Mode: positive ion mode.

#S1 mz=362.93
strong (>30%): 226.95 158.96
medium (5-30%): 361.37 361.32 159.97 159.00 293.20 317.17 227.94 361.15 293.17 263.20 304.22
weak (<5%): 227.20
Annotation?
Likely inorganic or metal-containing ion. RT = 512 s

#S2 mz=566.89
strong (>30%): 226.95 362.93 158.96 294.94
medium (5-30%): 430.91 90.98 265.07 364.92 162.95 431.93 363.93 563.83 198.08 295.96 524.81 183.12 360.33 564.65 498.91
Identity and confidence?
Likely inorganic or metal-containing ion. RT = 445 s

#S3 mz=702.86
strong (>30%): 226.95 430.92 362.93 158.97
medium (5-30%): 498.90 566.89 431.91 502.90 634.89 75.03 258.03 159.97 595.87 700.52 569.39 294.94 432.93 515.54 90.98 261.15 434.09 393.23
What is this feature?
Probably not a sample metabolite as such: salt cluster ion, C10H6O16F6Na9+. RT = 522 s

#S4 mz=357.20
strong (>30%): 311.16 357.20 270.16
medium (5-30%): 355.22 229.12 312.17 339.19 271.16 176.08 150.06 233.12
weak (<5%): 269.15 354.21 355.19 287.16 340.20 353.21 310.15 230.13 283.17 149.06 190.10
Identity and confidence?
Tentative composition C20H30NaO4+. This scan alone may not settle the call. RT = 341 s

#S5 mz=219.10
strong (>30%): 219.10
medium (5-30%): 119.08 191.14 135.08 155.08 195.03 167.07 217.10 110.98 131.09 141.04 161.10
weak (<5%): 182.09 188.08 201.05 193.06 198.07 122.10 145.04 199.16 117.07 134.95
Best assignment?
Composition C11H16NaO3+; not identified further. This ion alone may not settle the call. RT = 168 s

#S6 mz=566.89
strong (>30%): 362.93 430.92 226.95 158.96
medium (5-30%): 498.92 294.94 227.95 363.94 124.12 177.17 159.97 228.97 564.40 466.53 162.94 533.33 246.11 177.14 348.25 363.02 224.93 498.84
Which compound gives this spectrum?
Likely inorganic or metal-containing ion. RT = 494 s

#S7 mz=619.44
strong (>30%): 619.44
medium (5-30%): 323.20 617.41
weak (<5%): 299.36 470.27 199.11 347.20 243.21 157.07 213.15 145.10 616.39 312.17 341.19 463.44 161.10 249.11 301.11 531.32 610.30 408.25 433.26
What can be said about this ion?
Tentative composition C31H64NaO10+. This ion alone may not settle the call. RT = 393 s

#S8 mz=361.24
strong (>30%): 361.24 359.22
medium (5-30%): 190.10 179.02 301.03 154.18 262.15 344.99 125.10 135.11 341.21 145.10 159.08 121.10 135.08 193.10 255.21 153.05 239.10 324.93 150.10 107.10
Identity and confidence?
Tentative composition C20H34NaO4+. This scan alone may not settle the call. RT = 316 s

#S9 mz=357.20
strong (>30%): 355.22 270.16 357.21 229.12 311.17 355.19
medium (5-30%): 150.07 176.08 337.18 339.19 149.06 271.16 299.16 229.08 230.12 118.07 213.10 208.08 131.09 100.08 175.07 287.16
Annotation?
Ion C20H30NaO4+, likely [M+Na]+ of C20H30O4; structure open. This scan alone may not settle the call. RT = 336 s

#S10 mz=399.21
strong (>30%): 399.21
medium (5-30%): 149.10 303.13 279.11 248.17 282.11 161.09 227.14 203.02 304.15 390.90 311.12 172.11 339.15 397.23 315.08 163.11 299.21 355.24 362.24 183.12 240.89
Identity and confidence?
Tentative composition C22H32NaO5+. This scan alone may not settle the call. RT = 256 s

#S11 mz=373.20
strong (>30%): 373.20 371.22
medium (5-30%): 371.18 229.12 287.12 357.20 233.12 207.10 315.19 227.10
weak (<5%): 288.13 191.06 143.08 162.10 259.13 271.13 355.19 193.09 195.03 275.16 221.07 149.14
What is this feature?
Tentative composition C20H30NaO5+. RT = 238 s

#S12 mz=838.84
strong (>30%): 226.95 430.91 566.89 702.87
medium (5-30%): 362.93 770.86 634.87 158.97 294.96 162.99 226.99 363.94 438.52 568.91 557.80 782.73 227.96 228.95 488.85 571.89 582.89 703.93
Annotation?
Probably not a sample metabolite as such: salt cluster ion, C12H8O20F6Na11+. This scan alone may not settle the call. RT = 524 s

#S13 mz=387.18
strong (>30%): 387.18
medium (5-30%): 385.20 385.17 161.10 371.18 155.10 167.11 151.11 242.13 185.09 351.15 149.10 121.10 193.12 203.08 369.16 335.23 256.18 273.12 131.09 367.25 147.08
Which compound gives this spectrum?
Tentative composition C20H28NaO6+. This scan alone may not settle the call. RT = 183 s

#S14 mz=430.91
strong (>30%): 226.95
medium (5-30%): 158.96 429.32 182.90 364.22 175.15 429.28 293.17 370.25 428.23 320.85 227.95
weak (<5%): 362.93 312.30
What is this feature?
Likely inorganic or metal-containing ion. RT = 447 s

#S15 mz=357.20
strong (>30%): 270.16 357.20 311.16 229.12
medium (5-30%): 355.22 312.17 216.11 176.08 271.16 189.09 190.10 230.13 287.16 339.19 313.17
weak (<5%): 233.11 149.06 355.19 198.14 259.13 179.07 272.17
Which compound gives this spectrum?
Tentative composition C20H30NaO4+. This scan alone may not settle the call. RT = 340 s

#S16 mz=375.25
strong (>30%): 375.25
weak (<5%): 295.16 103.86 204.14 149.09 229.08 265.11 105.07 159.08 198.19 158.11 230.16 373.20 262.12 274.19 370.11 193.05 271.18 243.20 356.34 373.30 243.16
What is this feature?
Tentative composition C21H36NaO4+. This ion alone may not settle the call. RT = 375 s

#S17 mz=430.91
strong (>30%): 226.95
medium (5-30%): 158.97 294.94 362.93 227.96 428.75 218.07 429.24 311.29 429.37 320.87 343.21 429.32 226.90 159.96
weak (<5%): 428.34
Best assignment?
Likely inorganic or metal-containing ion. RT = 478 s

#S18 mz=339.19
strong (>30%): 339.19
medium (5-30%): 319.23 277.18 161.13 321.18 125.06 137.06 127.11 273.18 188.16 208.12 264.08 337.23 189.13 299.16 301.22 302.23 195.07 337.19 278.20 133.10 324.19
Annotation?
Tentative composition C20H28NaO3+. This ion alone may not settle the call. RT = 360 s

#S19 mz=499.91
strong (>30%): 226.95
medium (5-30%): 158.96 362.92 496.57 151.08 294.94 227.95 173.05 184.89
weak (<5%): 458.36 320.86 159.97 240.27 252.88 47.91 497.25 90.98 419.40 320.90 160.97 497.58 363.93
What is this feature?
Likely inorganic or metal-containing ion. RT = 514 s

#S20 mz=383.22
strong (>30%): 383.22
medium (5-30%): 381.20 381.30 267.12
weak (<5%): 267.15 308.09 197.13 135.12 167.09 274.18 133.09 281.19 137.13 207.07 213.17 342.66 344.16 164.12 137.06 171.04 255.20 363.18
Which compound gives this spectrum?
Tentative composition C22H32NaO4+. This ion alone may not settle the call. RT = 357 s

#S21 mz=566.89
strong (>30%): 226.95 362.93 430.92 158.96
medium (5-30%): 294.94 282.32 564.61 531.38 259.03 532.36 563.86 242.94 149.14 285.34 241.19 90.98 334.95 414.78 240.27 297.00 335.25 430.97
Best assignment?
Likely inorganic or metal-containing ion. RT = 524 s

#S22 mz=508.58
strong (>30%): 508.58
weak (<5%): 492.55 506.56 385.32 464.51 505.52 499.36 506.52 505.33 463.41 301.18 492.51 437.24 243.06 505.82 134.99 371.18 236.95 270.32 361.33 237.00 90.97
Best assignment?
Tentative composition C35H74N+. RT = 472 s

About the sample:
Sample origin: Cyanobacteria
MS platform: maXis
Preparation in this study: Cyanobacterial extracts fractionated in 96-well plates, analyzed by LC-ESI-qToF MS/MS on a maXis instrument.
This injection: method: LC-ESI-qToF MS/MS, maXis
Dataset: Cyanobacteria
